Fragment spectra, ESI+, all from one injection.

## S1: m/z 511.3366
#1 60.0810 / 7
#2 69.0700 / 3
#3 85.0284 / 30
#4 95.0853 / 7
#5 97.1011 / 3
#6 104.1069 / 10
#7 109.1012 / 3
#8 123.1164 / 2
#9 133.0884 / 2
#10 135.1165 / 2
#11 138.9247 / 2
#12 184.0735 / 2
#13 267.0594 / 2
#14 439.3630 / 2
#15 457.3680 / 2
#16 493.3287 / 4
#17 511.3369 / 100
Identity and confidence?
Ion formula probably C27H47N2O7+. Estimated probability 0.66. RT 9.0 min.
Peaks: m/z 60.0810 C3H10N+; m/z 69.0700 C5H9+; m/z 85.0284 C4H5O2+; m/z 95.0853 C7H11+; m/z 97.1011 C7H13+; m/z 104.1069 C5H14NO+; m/z 109.1012 C8H13+; m/z 123.1164 C9H15+; m/z 135.1165 C10H15+; m/z 493.3287 C27H45N2O6+ loss of H2O; m/z 511.3369 C27H47N2O7+ precursor

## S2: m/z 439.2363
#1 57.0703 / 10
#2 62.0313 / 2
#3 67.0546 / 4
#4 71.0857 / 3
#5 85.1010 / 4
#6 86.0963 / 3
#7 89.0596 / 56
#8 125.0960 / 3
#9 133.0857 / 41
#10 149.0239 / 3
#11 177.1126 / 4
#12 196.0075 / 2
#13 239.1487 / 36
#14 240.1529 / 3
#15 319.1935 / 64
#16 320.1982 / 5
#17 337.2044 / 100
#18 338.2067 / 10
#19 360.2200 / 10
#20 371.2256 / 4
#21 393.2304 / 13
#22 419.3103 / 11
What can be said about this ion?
Mass differences fit CH2O2 to 393.2304. Fragments with one fitting formula: 133.0857 C6H13O3+, 89.0596 C4H9O2+, 57.0703 C4H9+. RT 8.8 min.

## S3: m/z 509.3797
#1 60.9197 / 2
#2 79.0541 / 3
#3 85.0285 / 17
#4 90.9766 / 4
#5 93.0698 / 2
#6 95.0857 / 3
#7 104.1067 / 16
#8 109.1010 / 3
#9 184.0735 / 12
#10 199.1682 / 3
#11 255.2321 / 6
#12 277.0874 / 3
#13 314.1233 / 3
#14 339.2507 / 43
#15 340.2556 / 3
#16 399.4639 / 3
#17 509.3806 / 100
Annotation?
Ion formula probably C28H54NaO6+. Estimated probability 0.50. RT 8.9 min.
Peaks: m/z 79.0541 C6H7+; m/z 85.0285 C4H5O2+; m/z 93.0698 C7H9+; m/z 95.0857 C7H11+; m/z 109.1010 C8H13+; m/z 184.0735 C9H12O4+•; m/z 199.1682 C12H23O2+; m/z 255.2321 C16H31O2+; m/z 339.2507 C18H36NaO4+; m/z 509.3806 C28H54NaO6+ precursor

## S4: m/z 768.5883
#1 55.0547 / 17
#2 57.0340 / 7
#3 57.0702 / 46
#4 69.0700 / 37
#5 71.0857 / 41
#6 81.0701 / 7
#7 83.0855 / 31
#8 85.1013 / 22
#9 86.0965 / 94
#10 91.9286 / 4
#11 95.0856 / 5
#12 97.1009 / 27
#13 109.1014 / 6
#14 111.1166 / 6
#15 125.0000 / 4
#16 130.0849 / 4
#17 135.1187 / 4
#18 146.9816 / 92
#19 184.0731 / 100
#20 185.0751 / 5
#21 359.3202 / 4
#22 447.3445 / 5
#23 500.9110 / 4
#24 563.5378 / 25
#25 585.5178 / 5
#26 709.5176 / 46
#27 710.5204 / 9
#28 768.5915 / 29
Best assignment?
Ion formula probably C42H84NNaO7P+. Likely class: Glycerophospholipids. Estimated probability 0.85. RT 8.9 min.
Peaks: m/z 55.0547 C4H7+; m/z 57.0340 C3H5O+; m/z 57.0702 C4H9+; m/z 69.0700 C5H9+; m/z 71.0857 C5H11+; m/z 81.0701 C6H9+; m/z 83.0855 C6H11+; m/z 85.1013 C6H13+; m/z 86.0965 C5H12N+; m/z 95.0856 C7H11+; m/z 97.1009 C7H13+; m/z 109.1014 C8H13+; m/z 111.1166 C8H15+; m/z 146.9816 C2H5NaO4P+; m/z 447.3445 C26H48NaO4+; m/z 768.5915 C42H84NNaO7P+ precursor

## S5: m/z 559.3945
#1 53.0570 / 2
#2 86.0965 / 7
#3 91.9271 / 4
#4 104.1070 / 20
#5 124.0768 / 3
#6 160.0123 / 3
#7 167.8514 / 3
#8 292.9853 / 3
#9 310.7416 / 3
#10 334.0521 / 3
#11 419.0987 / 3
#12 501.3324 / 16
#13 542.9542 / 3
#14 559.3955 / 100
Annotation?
Fragments with one fitting formula: 104.1070 C5H14NO+, 86.0965 C5H12N+. RT 9.0 min.

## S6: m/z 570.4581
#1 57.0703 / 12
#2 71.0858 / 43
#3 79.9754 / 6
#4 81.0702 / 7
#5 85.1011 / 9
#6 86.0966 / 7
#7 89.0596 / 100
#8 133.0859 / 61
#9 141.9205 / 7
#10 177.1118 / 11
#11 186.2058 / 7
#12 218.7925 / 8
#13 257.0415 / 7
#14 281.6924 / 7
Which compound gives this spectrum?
Ion C29H64NO9+, likely [M+NH4]+ of C29H60O9; structure open. Likely class: Organooxygen compounds. Estimated probability 0.89. RT 8.9 min.
Candidates for C29H60O9 [M+NH4]+, with the chance of each: 23% CCCCCCCCCCCCCOCCOCCOCCOCCOCCOCCOCCOCCO; 10% CCCCCCCCCCCC(C)OCCOCCOCCOCCOCCOCCOCCOCCO; 5% CCCCCCCCCCOCCOCCOCCOCCOCCOCCOCCOCCOC(C)C; 3% CC(C)CCCCCCCCCCOCCOCCOCCOCCOCCOCCOCCOCCO; 59% something else
Peaks: m/z 57.0703 C4H9+; m/z 71.0858 C5H11+; m/z 81.0702 C6H9+; m/z 85.1011 C6H13+; m/z 89.0596 C4H9O2+; m/z 133.0859 C6H13O3+; m/z 177.1118 C8H17O4+

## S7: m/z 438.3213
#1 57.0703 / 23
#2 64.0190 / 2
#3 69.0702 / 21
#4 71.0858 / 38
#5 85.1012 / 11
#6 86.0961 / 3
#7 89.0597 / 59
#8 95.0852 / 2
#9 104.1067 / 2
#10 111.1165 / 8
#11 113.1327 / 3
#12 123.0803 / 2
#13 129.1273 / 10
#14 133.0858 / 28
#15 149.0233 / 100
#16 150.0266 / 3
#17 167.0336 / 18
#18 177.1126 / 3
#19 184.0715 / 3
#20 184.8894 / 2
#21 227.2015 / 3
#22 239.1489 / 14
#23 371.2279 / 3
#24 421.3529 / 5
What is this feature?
Ion C25H44NO5+, likely [M+NH4]+ of C25H40O5; structure open. Estimated probability 0.82. RT 8.9 min.
Peaks: m/z 57.0703 C4H9+; m/z 69.0702 C5H9+; m/z 71.0858 C5H11+; m/z 85.1012 C6H13+; m/z 111.1165 C8H15+; m/z 129.1273 C8H17O+; m/z 149.0233 C8H5O3+; m/z 167.0336 C8H7O4+

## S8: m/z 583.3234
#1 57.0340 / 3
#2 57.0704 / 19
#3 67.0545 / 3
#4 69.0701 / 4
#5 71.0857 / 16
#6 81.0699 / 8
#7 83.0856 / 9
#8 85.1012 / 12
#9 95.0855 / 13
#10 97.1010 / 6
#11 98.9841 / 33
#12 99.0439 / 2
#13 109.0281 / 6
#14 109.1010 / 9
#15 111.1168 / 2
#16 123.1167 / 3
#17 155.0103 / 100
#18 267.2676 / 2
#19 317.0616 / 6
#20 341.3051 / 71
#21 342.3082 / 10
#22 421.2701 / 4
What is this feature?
Probably LPI 18:0, C27H53O12P, as [M+H-H2O]+. Estimated probability 0.84. RT 8.8 min.
Peaks: m/z 57.0704 C4H9+; m/z 71.0857 C5H11+; m/z 81.0699 C6H9+; m/z 83.0856 C6H11+; m/z 85.1012 C6H13+; m/z 95.0855 C7H11+; m/z 97.1010 C7H13+; m/z 98.9841 H4O4P+; m/z 109.0281 C6H5O2+; m/z 109.1010 C8H13+; m/z 155.0103 C3H8O5P+; m/z 317.0616 C9H18O10P+; m/z 341.3051 C21H41O3+

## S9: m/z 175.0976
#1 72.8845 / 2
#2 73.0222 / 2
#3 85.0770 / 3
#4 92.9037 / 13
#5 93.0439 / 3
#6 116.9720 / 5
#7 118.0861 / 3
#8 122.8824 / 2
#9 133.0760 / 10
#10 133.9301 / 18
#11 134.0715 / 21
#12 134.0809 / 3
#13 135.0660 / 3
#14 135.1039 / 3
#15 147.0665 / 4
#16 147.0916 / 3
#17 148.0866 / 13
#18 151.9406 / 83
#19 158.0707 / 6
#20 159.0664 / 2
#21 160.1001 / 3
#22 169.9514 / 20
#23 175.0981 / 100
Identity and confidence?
Ion formula probably C9H11N4+. This spectrum alone may not be enough to confirm it. RT 9.0 min.

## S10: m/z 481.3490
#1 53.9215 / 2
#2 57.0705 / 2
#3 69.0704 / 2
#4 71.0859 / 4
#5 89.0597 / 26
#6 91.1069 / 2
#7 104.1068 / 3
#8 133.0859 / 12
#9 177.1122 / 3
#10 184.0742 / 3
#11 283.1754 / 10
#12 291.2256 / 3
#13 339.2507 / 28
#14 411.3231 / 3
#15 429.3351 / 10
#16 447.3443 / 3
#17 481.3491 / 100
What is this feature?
Fragments with one fitting formula: 133.0859 C6H13O3+, 104.1068 C5H14NO+, 89.0597 C4H9O2+, 71.0859 C5H11+, 69.0704 C5H9+, 57.0705 C4H9+. RT 8.8 min.

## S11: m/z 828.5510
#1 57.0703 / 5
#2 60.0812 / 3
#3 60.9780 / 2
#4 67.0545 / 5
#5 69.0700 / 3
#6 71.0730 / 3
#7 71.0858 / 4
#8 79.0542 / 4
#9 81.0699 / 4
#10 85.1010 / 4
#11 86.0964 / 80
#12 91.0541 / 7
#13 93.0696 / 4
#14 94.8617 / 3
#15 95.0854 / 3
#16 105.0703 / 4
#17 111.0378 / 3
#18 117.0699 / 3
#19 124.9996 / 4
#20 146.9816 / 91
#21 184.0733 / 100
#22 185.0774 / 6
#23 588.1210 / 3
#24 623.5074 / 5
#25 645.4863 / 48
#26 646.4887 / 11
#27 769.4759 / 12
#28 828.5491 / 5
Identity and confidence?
Ion formula probably C46H80NNaO8P+. Likely class: Glycerophospholipids. Estimated probability 0.85. RT 8.9 min.
Peaks: m/z 57.0703 C4H9+; m/z 67.0545 C5H7+; m/z 71.0858 C5H11+; m/z 79.0542 C6H7+; m/z 81.0699 C6H9+; m/z 85.1010 C6H13+; m/z 86.0964 C5H12N+; m/z 91.0541 C7H7+; m/z 146.9816 C2H5NaO4P+; m/z 769.4759 C43H71NaO8P+ loss of C3H9N; m/z 828.5491 C46H80NNaO8P+ precursor

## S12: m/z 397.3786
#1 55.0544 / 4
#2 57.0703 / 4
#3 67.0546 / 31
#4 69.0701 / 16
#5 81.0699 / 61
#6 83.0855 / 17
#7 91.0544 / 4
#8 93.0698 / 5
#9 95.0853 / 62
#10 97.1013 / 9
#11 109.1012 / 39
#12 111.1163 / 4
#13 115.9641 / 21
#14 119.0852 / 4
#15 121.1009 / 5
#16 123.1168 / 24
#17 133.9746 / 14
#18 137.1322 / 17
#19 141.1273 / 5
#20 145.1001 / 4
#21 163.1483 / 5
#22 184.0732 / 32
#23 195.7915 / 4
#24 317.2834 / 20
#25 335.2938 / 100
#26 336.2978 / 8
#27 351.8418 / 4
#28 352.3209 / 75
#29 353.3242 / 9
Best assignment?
Mass differences fit C2H7N to 352.3209. Fragments with one fitting formula: 163.1483 C12H19+, 141.1273 C9H17O+, 137.1322 C10H17+, 123.1168 C9H15+, 121.1009 C9H13+, 109.1012 C8H13+, 97.1013 C7H13+, 95.0853 C7H11+, 83.0855 C6H11+, 81.0699 C6H9+, 69.0701 C5H9+, 67.0546 C5H7+. Tentative formulas, best first: C24H49N2O2+, score 0.11. RT 9.0 min.

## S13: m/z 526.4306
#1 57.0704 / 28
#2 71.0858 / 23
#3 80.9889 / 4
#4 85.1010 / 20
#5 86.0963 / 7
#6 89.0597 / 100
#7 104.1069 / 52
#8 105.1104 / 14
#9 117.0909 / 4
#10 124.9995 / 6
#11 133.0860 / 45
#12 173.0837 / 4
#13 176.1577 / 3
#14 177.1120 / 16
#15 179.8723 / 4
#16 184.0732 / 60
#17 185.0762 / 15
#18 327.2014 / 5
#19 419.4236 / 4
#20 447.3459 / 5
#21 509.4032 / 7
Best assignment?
Fragments with one fitting formula: 133.0860 C6H13O3+, 104.1069 C5H14NO+, 89.0597 C4H9O2+, 86.0963 C5H12N+, 85.1010 C6H13+, 71.0858 C5H11+, 57.0704 C4H9+. RT 8.9 min.

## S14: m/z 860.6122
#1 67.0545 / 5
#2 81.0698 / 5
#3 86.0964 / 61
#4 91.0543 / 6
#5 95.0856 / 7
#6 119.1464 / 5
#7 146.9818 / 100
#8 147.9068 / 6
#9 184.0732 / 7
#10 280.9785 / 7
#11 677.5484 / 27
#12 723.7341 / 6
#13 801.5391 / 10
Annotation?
Ion formula probably C48H88NNaO8P+. Estimated probability 0.61. RT 8.9 min.
Peaks: m/z 67.0545 C5H7+; m/z 81.0698 C6H9+; m/z 86.0964 C5H12N+; m/z 91.0543 C7H7+; m/z 95.0856 C7H11+; m/z 146.9818 C2H5NaO4P+; m/z 801.5391 C45H79NaO8P+ loss of C3H9N

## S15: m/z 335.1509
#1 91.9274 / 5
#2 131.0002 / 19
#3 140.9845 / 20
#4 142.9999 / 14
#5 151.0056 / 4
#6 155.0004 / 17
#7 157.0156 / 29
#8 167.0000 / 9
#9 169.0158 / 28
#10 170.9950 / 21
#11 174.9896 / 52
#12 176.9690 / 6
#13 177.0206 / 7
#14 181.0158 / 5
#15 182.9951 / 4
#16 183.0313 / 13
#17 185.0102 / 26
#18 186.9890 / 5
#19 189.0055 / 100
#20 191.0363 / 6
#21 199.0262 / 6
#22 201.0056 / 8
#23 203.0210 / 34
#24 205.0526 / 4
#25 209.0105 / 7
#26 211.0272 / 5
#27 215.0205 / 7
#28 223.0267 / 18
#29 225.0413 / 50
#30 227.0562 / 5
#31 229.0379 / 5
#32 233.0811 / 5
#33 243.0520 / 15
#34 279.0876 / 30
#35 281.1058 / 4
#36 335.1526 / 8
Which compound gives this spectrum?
Likely nickel adduct ion: NiC16H27N3O+. Estimated probability 0.84. RT 8.9 min.

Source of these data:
Sample origin: Homo sapiens
Instrument: Q Exactive
Preparation in this study: 80% ethanol extraction of NIST SRM 1950 serum; UHPLC on Phenomenex Luna 1.6 um C18 Polar column coupled to Q Exactive Orbitrap.
Study design: NIST SRM 1950 human serum was extracted and serially diluted to benchmark feature-based molecular networking. Dilution factors were run in triplicate with control samples, blanks, QCs and washes.
Dose: dilution factor 1
Material: serum (NIST SRM 1950)
Method: C18 Polar column, Q Exactive, LC-MS/MS
Extract: 80% ethanol
Title: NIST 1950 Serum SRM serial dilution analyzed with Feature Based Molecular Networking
